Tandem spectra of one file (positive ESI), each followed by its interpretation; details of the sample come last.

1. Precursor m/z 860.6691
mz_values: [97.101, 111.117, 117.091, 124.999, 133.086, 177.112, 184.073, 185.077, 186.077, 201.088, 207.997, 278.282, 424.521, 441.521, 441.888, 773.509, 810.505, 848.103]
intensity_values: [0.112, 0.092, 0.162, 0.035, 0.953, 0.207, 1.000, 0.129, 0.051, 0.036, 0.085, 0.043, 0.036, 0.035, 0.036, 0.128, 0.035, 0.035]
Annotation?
Small ions: 111.117 C8H15+, 97.101 C7H13+. Retention 28.7 min.

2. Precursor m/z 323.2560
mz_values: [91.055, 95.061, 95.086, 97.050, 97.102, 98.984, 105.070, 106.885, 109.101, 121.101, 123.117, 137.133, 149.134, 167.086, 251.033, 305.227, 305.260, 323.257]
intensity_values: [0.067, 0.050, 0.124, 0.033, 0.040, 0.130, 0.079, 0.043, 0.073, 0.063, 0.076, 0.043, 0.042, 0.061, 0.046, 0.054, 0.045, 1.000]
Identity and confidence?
Small ions: 123.117 C9H15+, 121.101 C9H13+, 109.101 C8H13+, 105.070 C8H9+, 97.102 C7H13+, 95.086 C7H11+, 95.061 C5H7N2+, 91.055 C7H7+. Often a marker: 91.055 (benzyl or tropylium); isomers are possible. Retention 24.0 min.

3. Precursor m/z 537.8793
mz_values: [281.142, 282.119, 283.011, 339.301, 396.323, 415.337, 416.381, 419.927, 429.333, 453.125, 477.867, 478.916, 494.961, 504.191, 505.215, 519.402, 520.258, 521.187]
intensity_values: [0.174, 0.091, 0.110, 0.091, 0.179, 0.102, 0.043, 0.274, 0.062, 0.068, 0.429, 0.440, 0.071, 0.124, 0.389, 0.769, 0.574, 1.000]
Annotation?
Likely inorganic or metal-containing ion. This scan alone may not settle the call. Confidence 0.78. Retention 28.5 min.

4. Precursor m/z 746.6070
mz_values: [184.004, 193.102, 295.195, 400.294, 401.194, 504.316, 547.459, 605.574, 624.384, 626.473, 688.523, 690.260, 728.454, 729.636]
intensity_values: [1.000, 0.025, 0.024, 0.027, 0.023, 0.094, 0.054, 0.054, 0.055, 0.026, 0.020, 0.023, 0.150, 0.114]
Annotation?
Ion formula probably C42H85NO7P+. This scan alone may not settle the call. Retention 28.8 min.

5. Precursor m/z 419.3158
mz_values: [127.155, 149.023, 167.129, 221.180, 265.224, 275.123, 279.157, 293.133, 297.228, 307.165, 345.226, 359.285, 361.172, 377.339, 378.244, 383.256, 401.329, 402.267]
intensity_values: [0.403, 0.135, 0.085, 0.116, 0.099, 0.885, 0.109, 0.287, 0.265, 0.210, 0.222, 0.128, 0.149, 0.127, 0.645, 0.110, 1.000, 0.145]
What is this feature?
Ion formula probably C26H43O4+. Some main peaks are unassigned, so the spectrum may be mixed. Retention 23.6 min.

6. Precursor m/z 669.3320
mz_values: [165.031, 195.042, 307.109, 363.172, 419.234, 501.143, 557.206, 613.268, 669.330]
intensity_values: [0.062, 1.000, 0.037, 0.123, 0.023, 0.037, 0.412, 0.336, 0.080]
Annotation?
Tentative formulas, best first: C41H46N2NaO5+ (score 0.21, explains 100%). Losses from the precursor: C4H8 to 613.268. Retention 24.9 min.

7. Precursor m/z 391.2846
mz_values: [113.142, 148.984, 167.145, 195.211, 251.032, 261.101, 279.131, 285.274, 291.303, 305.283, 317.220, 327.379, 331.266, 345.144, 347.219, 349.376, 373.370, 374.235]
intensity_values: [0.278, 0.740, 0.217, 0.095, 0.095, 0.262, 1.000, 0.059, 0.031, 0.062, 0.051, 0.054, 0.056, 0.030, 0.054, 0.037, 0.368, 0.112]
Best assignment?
Ion formula probably C24H39O4+. Some main peaks are unassigned, so the spectrum may be mixed. Retention 23.7 min.

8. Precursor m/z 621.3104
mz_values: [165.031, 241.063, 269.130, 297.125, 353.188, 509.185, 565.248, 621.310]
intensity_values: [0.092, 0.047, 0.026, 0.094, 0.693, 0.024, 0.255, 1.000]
annotation: ["C5H10O4P+", "C11H14O4P+", null, "C15H22O4P+", "C19H30O4P+", null, "C29H43O7P2+", "C33H51O7P2+ precursor"]
What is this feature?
Ion formula probably C33H51O7P2+. Confidence 0.58. Retention 21.7 min.
Possible structures for C33H50O7P2 [M+H]+ (probability): CC(C)(C)c1ccc(OP2(=O)OCC3(CO2)COP(=O)(c2ccc(C(C)(C)C)cc2C(C)(C)C)OC3)c(C(C)(C)C)c1 (in silico): 0.14; something else: 0.86

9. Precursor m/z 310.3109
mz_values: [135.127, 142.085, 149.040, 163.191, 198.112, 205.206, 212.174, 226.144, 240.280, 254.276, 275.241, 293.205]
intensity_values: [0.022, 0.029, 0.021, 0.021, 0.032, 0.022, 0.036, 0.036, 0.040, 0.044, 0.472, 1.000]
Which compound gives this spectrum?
Ion formula probably C20H40NO+. Some main peaks are unassigned, so the spectrum may be mixed. Retention 27.8 min.

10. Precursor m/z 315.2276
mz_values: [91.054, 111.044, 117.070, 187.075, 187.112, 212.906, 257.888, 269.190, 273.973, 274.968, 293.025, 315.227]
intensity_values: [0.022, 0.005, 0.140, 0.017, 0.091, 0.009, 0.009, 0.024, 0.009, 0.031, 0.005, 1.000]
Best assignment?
Tentative formulas, best first: C16H31N2O4+ (score 0.39, explains 52%). Small ions: 91.054 C7H7+. Often a marker: 91.054 (benzyl or tropylium); isomers are possible. Retention 26.6 min.

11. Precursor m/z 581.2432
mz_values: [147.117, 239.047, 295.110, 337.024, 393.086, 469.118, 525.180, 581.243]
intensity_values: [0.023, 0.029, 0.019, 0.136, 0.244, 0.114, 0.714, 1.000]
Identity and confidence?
Tentative formulas, best first: C23H42NaO15+ (score 0.12, explains 100%). Losses from the precursor: C4H8 to 525.180. Retention 22.3 min.

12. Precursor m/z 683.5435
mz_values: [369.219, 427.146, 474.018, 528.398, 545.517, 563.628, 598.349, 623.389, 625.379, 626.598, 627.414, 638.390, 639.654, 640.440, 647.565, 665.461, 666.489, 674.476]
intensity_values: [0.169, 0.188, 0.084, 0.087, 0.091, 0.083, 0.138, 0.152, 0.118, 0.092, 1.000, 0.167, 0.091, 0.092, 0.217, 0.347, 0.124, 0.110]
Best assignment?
Likely siloxane background ion. This scan alone may not settle the call. Confidence 0.93. Retention 23.5 min.

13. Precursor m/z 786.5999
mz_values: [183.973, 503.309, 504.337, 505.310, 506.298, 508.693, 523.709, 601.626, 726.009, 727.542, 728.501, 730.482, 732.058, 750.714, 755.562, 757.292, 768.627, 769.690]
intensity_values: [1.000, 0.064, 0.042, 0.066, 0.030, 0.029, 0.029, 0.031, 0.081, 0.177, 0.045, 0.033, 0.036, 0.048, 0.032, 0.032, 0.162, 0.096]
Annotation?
Ion formula probably C44H85NO8P+. Some main peaks are unassigned, so the spectrum may be mixed. Retention 28.5 min.

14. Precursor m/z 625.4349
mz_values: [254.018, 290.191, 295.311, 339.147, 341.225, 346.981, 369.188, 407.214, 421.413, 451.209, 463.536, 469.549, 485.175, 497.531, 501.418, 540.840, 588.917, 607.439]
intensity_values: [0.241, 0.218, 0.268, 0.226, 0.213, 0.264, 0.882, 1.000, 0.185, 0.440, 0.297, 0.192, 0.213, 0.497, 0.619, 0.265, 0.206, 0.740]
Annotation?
Ion formula probably C34H62N2O6P+. This scan alone may not settle the call. Retention 24.1 min.

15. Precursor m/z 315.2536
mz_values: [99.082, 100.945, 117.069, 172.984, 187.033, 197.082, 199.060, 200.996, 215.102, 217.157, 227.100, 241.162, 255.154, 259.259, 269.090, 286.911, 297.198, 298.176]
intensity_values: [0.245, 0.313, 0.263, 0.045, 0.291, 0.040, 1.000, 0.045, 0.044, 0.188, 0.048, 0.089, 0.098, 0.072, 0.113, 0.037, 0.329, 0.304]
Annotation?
Ion formula probably C18H35O4+. Some main peaks are unassigned, so the spectrum may be mixed. Retention 23.8 min.

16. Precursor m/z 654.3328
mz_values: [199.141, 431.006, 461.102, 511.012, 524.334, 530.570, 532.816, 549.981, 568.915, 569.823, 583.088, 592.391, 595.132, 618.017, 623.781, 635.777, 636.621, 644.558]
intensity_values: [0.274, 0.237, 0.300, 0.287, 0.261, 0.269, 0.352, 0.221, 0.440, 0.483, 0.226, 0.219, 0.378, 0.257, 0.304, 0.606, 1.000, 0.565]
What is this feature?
Ion formula probably C33H54NO8P2+. This scan alone may not settle the call. Retention 27.8 min.

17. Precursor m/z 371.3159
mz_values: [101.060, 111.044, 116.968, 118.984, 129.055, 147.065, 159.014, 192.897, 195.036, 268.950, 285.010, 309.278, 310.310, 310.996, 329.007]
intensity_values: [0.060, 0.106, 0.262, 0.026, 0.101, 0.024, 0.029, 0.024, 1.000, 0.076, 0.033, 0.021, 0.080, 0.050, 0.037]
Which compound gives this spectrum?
The ion is C22H43O4+. Some main peaks are unassigned, so the spectrum may be mixed. Retention 26.2 min.

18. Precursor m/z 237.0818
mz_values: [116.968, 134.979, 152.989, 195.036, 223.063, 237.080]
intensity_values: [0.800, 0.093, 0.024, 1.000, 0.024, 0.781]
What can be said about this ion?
Reads as calcium adduct ion (CaC8H21O3S+). Confidence 0.93. Retention 27.4 min.

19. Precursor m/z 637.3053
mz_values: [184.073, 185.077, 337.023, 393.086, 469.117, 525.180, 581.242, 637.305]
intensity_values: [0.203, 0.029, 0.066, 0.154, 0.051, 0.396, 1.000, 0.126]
annotation: ["C9H12O4+•", null, "C11H15O8P2+", "C15H23O8P2+", "C21H27O8P2+", "C25H35O8P2+", "C29H43O8P2+", "C33H51O8P2+ precursor"]
What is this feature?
Ion formula probably C33H51O8P2+. This ion alone may not settle the call. Confidence 0.60. Retention 23.3 min.

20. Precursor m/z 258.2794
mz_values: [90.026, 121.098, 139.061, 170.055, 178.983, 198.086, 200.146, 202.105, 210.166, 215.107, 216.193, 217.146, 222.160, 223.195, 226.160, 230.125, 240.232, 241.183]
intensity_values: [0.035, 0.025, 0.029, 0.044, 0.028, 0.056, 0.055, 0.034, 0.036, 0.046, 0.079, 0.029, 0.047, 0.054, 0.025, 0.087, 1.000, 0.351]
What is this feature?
Ion formula probably C16H36NO+. Some main peaks are unassigned, so the spectrum may be mixed. Retention 23.5 min.

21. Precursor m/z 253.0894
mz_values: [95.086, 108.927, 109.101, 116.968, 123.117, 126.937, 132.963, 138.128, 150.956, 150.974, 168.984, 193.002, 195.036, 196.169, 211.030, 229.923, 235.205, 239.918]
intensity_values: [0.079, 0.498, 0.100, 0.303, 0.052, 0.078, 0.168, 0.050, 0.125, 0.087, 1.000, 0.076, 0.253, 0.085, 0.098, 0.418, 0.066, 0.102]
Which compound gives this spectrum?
Small ions: 123.117 C9H15+, 109.101 C8H13+, 95.086 C7H11+. Retention 28.5 min.

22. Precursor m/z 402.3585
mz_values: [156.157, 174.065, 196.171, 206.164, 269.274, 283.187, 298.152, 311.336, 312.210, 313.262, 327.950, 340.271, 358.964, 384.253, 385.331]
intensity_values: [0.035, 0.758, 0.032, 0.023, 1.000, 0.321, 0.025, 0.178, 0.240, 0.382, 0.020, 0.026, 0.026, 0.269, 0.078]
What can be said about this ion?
The ion is C23H48NO4+. This scan alone may not settle the call. Some main peaks are unassigned, so the spectrum may be mixed. Retention 26.4 min.

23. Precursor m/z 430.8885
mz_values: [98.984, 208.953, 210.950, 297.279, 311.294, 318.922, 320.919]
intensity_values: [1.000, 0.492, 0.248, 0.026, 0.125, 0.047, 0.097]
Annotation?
Likely inorganic or metal-containing ion. Confidence 0.80. Retention 29.0 min.

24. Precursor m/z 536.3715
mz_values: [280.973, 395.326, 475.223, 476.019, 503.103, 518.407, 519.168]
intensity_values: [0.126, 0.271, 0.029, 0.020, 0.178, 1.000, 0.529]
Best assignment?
The ion is C27H55NO7P+. This scan alone may not settle the call. Some main peaks are unassigned, so the spectrum may be mixed. Retention 28.3 min.

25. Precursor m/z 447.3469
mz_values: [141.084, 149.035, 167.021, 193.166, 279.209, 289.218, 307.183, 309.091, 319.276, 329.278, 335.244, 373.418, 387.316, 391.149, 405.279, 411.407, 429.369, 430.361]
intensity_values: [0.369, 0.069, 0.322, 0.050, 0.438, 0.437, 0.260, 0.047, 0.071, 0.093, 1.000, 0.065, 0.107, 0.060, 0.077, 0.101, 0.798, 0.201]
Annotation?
Ion formula probably C28H47O4+. Some main peaks are unassigned, so the spectrum may be mixed. Retention 29.4 min.

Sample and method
Source: Homo sapiens
Mass spectrometer: LTQ Orbitrap Velos
Time: 12 h
Method: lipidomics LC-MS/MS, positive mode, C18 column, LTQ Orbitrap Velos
Treatment: pandemic H1N1 influenza virus (Cal04)
Material: cultured lung cells, lipid extract
Extract: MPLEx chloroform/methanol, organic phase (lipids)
Strain: Calu-3
Dataset: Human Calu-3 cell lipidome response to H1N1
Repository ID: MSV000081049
